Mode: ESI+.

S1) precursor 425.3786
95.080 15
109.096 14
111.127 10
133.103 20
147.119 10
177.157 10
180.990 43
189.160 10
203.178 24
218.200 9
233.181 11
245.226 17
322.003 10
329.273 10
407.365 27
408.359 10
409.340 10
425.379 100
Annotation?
Tentative composition C30H49O+. Retention time: 390 s.

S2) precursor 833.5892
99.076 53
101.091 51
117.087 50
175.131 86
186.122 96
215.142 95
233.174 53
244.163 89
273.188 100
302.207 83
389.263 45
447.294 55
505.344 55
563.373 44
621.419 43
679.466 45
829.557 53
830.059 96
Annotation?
Tentative composition C48H83NO8P+. The selected precursor is its M+1 isotope peak. Retention time: 390 s.

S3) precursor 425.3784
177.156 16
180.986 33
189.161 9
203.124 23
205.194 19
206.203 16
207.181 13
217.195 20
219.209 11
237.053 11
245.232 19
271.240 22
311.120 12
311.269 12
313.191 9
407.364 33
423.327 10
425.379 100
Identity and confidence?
Tentative composition C30H49O+. Retention time: 391 s.

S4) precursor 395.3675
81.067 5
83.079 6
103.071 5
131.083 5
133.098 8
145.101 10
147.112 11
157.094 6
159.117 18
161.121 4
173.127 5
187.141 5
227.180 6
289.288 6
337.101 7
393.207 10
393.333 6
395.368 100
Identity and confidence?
Tentative composition C29H47+. Retention time: 392 s.

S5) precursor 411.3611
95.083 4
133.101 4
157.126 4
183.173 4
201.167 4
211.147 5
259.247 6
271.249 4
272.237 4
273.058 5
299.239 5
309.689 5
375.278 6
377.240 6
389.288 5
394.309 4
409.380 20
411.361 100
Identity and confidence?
Tentative composition C29H47O+. This scan alone may not settle the call. Retention time: 394 s.

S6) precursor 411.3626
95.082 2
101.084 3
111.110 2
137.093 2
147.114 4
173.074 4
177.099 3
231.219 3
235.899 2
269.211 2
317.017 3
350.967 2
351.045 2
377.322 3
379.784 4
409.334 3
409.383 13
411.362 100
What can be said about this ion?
Tentative composition C29H47O+. This scan alone may not settle the call. Retention time: 394 s.

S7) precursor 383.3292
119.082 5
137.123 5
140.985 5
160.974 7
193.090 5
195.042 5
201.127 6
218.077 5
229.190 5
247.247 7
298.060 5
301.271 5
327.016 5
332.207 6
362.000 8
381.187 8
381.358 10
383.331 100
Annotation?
Tentative composition C27H43O+. This scan alone may not settle the call. Retention time: 395 s.

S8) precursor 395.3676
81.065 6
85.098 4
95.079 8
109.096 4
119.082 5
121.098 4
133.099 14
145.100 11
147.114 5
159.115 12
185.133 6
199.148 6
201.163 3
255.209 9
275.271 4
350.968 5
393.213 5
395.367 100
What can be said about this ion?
Tentative composition C29H47+. This scan alone may not settle the call. Retention time: 401 s.

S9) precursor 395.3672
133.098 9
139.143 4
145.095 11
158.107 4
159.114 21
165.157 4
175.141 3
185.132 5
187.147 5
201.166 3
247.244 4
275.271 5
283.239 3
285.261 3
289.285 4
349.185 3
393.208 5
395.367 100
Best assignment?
Tentative composition C29H47+. Retention time: 402 s.

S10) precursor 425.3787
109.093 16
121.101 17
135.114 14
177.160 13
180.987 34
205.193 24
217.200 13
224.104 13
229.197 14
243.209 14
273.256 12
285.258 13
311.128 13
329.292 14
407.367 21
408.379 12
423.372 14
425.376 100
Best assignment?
Tentative composition C30H49O+. Retention time: 403 s.

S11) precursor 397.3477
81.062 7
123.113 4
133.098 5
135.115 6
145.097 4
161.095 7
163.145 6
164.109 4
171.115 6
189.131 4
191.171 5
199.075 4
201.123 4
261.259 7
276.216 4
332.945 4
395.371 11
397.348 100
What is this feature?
Tentative composition C28H45O+. This scan alone may not settle the call. Retention time: 406 s.

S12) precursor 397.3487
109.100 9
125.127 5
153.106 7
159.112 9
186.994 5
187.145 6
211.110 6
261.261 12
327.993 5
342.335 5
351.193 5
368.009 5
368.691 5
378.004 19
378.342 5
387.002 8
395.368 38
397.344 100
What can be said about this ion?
Tentative composition C28H45O+. This scan alone may not settle the call. Retention time: 407 s.

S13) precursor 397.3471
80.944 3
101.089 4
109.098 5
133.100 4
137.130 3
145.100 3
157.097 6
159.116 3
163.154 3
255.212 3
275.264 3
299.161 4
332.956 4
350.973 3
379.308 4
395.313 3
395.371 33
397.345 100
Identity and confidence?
The ion is C28H45O+. This scan alone may not settle the call. Retention time: 412 s.

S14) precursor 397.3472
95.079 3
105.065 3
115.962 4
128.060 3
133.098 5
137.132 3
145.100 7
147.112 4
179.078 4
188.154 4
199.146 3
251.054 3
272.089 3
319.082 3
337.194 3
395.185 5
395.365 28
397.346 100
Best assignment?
The ion is C28H45O+. This scan alone may not settle the call. Retention time: 413 s.

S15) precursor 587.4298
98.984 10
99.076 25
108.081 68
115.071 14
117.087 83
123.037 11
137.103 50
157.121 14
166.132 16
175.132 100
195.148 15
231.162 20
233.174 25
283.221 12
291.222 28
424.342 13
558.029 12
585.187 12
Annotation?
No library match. Formula: undetermined. Low-mass fragments fit 108.081 C7H10N+. Retention time: 413 s.

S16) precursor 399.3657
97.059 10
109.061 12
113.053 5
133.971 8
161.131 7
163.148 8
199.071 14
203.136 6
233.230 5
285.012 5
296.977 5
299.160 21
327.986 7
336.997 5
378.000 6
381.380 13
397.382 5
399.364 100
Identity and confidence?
Tentative composition C28H47O+. This scan alone may not settle the call. Retention time: 417 s.

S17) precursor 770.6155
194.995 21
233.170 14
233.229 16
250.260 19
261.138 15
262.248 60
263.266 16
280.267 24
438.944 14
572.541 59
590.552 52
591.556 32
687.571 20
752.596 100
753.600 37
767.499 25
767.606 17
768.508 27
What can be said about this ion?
Likely formula C44H83NO9 ([M+H]+, ion C44H84NO9+). Retention time: 417 s.

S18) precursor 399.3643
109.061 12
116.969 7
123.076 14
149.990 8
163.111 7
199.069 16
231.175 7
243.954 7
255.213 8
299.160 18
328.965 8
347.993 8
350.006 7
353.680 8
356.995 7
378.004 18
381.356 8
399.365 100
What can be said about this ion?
Tentative composition C28H47O+. This scan alone may not settle the call. Retention time: 419 s.

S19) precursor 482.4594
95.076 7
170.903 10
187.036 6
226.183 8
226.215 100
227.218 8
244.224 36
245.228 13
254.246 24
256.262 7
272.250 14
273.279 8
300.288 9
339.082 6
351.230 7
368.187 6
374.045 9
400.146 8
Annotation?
Likely formula C30H59NO3 ([M+H]+, ion C30H60NO3+). This scan alone may not settle the call. Retention time: 419 s.

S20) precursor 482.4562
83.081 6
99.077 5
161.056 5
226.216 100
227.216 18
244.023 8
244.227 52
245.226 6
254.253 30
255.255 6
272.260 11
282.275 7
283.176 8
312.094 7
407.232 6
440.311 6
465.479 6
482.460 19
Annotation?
Likely formula C30H59NO3 ([M+H]+, ion C30H60NO3+). This scan alone may not settle the call. Retention time: 419 s.

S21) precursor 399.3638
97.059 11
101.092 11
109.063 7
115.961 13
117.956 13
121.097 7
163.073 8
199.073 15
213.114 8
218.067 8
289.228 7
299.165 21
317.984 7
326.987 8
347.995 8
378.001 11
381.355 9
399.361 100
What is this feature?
Tentative composition C28H47O+. This scan alone may not settle the call. Retention time: 420 s.

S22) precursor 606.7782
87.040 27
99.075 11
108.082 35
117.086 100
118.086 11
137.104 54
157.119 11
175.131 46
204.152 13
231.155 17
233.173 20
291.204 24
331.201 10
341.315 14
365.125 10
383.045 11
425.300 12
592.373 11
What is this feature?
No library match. Formula: undetermined. Low-mass fragments fit 118.086 C5H12NO2+, 108.082 C7H10N+. Retention time: 424 s.

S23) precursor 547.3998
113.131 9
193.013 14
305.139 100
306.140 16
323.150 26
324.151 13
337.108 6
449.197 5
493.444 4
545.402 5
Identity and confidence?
Likely formula C33H54O6 ([M+H]+, ion C33H55O6+). Class: Benzene and substituted derivatives. Retention time: 431 s.
Structure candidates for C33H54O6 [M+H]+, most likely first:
- Tris(2-ethylhexyl)trimellitate, CCCCC(CC)COC(=O)c1ccc(C(=O)OCC(CC)CCCC)c(C(=O)OCC(CC)CCCC)c1 30%
- trioctyl benzene-1,2,4-tricarboxylate, CCCCCCCCOC(=O)c1ccc(C(=O)OCCCCCCCC)c(C(=O)OCCCCCCCC)c1 14%
- tris(6-methylheptyl) benzene-1,2,4-tricarboxylate, CC(C)CCCCCOC(=O)c1ccc(C(=O)OCCCCCC(C)C)c(C(=O)OCCCCCC(C)C)c1 9%
- trioctan-2-yl benzene-1,2,4-tricarboxylate, CCCCCCC(C)OC(=O)c1ccc(C(=O)OC(C)CCCCCC)c(C(=O)OC(C)CCCCCC)c1 4%
- other 43%

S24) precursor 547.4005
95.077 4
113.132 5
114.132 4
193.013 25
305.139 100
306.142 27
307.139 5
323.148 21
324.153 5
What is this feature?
Likely formula C33H54O6 ([M+H]+, ion C33H55O6+). Class: Benzene and substituted derivatives. Retention time: 432 s.
Structure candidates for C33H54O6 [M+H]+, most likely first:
- Tris(2-ethylhexyl)trimellitate, CCCCC(CC)COC(=O)c1ccc(C(=O)OCC(CC)CCCC)c(C(=O)OCC(CC)CCCC)c1 30%
- trioctyl benzene-1,2,4-tricarboxylate, CCCCCCCCOC(=O)c1ccc(C(=O)OCCCCCCCC)c(C(=O)OCCCCCCCC)c1 14%
- tris(6-methylheptyl) benzene-1,2,4-tricarboxylate, CC(C)CCCCCOC(=O)c1ccc(C(=O)OCCCCCC(C)C)c(C(=O)OCCCCCC(C)C)c1 9%
- trioctan-2-yl benzene-1,2,4-tricarboxylate, CCCCCCC(C)OC(=O)c1ccc(C(=O)OC(C)CCCCCC)c(C(=O)OC(C)CCCCCC)c1 4%
- other 43%

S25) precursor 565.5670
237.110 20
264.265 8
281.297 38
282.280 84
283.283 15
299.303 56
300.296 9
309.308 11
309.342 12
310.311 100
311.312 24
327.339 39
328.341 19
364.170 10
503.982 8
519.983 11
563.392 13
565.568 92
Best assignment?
Tentative composition C36H73N2O2+. Retention time: 439 s.
Structure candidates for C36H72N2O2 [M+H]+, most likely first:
- N-[2-(hexadecanoylamino)ethyl]octadecanamide, CCCCCCCCCCCCCCCCCC(=O)NCCNC(=O)CCCCCCCCCCCCCCC 35%
- N-[4-(hexadecanoylamino)butyl]hexadecanamide, CCCCCCCCCCCCCCCC(=O)NCCCCNC(=O)CCCCCCCCCCCCCCC 6%
- other 59%

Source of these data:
Organism: Homo sapiens
Acquired on: maXis
Study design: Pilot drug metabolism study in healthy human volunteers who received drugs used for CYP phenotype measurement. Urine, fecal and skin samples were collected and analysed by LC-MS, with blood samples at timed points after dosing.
This injection: material: skin; clinical group: healthy
Study: DrugMetabolism
Keywords: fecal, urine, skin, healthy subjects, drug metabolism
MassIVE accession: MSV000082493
